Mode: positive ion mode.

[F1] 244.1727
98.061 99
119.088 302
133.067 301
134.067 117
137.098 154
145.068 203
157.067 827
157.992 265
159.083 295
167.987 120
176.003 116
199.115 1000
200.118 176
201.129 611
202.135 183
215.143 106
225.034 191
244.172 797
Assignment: Mass differences fit C2H7N to 199.115. Ranked ion formulas (unconfirmed): C13H26NOS+ (53% of fragment height). It comes off at 217 s.

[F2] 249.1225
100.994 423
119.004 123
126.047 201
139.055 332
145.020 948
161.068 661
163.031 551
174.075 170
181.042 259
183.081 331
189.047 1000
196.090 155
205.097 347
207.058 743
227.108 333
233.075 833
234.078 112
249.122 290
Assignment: Probably not a sample metabolite as such: calcium adduct ion, CaC10H24NOCl+. Estimated probability 0.53. It comes off at 219 s.

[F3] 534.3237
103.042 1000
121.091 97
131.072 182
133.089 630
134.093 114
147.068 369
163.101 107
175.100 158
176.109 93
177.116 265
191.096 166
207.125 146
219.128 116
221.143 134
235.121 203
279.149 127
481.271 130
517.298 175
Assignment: Mass differences fit NH3 to 517.298. Ranked ion formulas (unconfirmed): C26H48NO10+ (96% of fragment height); C33H44NO5+ (96% of fragment height). It comes off at 233 s.

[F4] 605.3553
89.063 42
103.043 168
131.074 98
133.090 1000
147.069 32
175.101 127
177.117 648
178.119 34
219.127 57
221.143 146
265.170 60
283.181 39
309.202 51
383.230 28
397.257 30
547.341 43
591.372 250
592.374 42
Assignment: Ion formula probably C28H54NaO12+. The call may need more than this one scan. Some main peaks are unassigned, so the spectrum may be mixed. It comes off at 250 s.

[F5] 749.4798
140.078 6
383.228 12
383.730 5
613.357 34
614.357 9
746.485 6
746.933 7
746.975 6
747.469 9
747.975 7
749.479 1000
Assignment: Not annotated. It comes off at 251 s.

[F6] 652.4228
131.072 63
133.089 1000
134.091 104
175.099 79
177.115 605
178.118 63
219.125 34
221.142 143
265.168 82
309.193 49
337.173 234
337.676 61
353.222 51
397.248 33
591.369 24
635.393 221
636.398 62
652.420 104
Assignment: Ion formula probably C32H62NO12+. The call may need more than this one scan. Estimated probability 0.57. It comes off at 253 s.
Peak formulas, by exact mass: 131.072 = C6H11O3+; 635.393 = C32H59O12+ (loss of NH3); 652.420 = C32H62NO12+ (precursor)

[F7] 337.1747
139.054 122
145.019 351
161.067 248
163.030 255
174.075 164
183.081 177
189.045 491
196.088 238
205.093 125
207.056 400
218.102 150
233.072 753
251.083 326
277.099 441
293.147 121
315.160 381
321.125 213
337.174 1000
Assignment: Probably not a sample metabolite as such: calcium adduct ion, CaC17H29O4+. Estimated probability 0.61. It comes off at 253 s.

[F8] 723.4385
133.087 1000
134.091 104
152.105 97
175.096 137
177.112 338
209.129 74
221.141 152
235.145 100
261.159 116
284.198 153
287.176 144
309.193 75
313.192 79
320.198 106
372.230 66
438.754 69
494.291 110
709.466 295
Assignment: [M+H]+ of C32H66O17, probably HO-PEG16-OH, OCCOCCOCCOCCOCCOCCOCCOCCOCCOCCOCCOCCOCCOCCOCCOCCO. This scan alone may not settle the call. Estimated probability 0.77. It comes off at 267 s.
Peak formulas, by exact mass: 133.087 = C6H13O3+; 175.096 = C8H15O4+; 177.112 = C8H17O4+; 221.141 = C10H21O5+; 309.193 = C14H29O7+; 313.192 = C24H25+
Possible structures for C32H66O17 [M+H]+ (probability): HO-PEG16-OH, OCCOCCOCCOCCOCCOCCOCCOCCOCCOCCOCCOCCOCCOCCOCCOCCO 0.77; not listed 0.23

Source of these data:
Sample origin: Homo sapiens
MS platform: maXis
Study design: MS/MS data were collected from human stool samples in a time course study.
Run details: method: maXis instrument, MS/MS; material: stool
Data set: Human Stool Study from Human Stool
